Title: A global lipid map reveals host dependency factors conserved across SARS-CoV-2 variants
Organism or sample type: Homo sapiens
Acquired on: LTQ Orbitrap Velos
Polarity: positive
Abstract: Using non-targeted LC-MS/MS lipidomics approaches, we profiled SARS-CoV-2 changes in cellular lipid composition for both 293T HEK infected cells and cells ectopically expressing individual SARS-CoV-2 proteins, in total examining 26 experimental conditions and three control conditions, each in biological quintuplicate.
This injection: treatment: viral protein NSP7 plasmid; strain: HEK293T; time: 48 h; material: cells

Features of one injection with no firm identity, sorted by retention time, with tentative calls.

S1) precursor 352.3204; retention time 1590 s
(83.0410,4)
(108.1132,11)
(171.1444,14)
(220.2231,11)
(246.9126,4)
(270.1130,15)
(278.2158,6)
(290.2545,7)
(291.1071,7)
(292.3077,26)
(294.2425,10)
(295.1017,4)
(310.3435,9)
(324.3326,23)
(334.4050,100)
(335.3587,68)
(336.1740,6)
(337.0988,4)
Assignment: Best ion formula, uncertain: C20H43NNaO2+. Another ion of the same compound would help confirm this. Much of the strong signal is not assigned to this ion.

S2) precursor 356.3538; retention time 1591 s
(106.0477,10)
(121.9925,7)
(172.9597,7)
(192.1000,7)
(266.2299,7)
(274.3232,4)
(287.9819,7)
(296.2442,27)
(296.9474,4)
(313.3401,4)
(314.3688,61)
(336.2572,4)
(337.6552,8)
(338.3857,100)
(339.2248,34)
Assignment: Ion formula C22H46NO2+; adduct and structure open. Much of the strong signal is not assigned to this ion.

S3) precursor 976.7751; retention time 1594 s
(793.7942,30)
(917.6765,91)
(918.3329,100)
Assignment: Best ion formula, uncertain: C56H108NNaO8P+. A better scan would help confirm this.

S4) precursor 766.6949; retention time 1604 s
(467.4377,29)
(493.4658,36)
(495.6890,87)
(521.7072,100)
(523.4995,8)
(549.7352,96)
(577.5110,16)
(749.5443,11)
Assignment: Best ion formula, uncertain: C47H92NO6+. Much of the strong signal is not assigned to this ion.

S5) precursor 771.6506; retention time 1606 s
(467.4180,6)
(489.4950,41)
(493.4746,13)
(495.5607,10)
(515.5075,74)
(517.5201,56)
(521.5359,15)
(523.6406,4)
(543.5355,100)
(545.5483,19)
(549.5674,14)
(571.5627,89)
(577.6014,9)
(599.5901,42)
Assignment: Ion formula C47H88NaO6+; adduct and structure open. Another ion of the same compound would help confirm this.

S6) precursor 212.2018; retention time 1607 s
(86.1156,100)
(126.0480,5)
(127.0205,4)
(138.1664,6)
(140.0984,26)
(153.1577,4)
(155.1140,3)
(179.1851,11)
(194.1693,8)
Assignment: Best ion formula, uncertain: C13H26NO+. Much of the strong signal is not assigned to this ion.

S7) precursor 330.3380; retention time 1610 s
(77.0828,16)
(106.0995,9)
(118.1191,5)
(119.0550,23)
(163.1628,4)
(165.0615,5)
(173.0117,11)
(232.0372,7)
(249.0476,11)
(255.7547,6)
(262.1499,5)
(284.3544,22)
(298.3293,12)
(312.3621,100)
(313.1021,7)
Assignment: Best ion formula, uncertain: C20H44NO2+. Much of the strong signal is not assigned to this ion.

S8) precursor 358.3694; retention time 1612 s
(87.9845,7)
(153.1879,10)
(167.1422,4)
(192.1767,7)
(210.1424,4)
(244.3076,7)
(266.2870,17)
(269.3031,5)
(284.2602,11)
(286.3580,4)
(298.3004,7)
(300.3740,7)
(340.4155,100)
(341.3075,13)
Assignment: Best ion formula, uncertain: C22H48NO2+. Much of the strong signal is not assigned to this ion.

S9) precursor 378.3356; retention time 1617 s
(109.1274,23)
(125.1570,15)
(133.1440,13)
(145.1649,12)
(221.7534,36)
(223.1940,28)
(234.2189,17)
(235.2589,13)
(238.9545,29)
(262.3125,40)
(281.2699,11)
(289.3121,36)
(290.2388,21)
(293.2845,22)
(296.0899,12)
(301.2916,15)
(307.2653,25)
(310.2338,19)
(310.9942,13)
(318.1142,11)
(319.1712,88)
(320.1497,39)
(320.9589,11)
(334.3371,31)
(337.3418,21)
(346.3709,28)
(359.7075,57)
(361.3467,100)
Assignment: Ion formula C22H45NNaO2+; adduct and structure open. Another ion of the same compound would help confirm this. Much of the strong signal is not assigned to this ion.

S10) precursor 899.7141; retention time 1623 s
(351.2023,18)
(549.4716,15)
(571.4911,100) C41H63O+
(595.5845,3)
(617.4792,35)
(621.5258,5)
(623.5665,6)
(643.4841,71)
(645.5034,62)
(647.5806,3)
(671.5267,48)
Assignment: Best ion formula, uncertain: C57H96NaO6+.

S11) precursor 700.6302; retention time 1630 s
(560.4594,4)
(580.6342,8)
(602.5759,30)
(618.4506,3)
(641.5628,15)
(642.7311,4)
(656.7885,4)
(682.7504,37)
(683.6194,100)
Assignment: Best ion formula, uncertain: C42H86NO4S+. A better scan would help confirm this.

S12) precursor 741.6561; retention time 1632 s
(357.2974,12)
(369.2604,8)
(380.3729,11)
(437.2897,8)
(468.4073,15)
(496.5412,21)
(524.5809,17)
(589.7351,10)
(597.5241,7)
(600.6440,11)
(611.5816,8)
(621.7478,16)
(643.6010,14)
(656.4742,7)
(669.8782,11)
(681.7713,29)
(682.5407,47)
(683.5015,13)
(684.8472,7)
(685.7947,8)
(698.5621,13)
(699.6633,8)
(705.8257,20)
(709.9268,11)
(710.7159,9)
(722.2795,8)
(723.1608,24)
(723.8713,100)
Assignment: Best ion formula, uncertain: C44H89N2O4S+. Another ion of the same compound would help confirm this.

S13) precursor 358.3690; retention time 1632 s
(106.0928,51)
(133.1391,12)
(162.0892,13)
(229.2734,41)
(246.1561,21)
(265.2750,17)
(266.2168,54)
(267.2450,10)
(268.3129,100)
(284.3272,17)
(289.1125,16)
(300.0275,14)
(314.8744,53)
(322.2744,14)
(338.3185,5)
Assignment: [M+NH4]+ of C22H44O2; a weak lead is Butyl stearate, CCCCCCCCCCCCCCCCCC(=O)OCCCC or something close to it.

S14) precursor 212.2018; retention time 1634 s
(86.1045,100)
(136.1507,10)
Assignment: Best ion formula, uncertain: C13H26NO+. Much of the strong signal is not assigned to this ion.

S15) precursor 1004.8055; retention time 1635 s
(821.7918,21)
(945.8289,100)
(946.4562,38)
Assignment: Ion formula C58H112NNaO8P+; adduct and structure open. A better scan would help confirm this.

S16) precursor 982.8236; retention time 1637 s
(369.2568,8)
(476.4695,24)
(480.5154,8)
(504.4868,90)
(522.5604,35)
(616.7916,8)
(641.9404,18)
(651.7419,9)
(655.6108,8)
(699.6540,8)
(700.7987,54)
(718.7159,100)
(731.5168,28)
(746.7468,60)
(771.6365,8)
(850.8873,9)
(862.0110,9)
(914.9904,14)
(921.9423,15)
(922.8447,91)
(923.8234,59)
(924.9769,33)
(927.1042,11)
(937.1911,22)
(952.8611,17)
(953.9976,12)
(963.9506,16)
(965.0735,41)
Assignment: Ion formula C58H113NO8P+; adduct and structure open. Another ion of the same compound would help confirm this.

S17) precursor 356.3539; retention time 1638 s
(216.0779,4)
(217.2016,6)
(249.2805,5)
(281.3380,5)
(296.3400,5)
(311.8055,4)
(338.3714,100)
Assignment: Ion formula C22H46NO2+; adduct and structure open. Much of the strong signal is not assigned to this ion.

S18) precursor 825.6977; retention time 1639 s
(521.5718,9)
(543.5527,77) C38H71O+
(544.5273,4)
(547.6075,6)
(549.5462,16)
(569.5815,51)
(570.5842,4)
(571.5681,100) C36H75O4+
(572.5292,7)
(575.5804,8) C39H75O2+
(597.5911,58)
(598.6465,5)
(599.6010,18) C38H79O4+
(625.6061,17)
Assignment: Likely formula C51H94O6 ([M+Na]+, ion C51H94NaO6+). A better scan would help confirm this.

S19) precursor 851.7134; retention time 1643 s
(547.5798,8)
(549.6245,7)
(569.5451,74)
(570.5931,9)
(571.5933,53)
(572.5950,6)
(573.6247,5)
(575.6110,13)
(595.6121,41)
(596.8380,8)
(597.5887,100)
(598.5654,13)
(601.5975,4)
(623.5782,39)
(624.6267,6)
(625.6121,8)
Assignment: Ion formula C53H96NaO6+; adduct and structure open. A better scan would help confirm this.
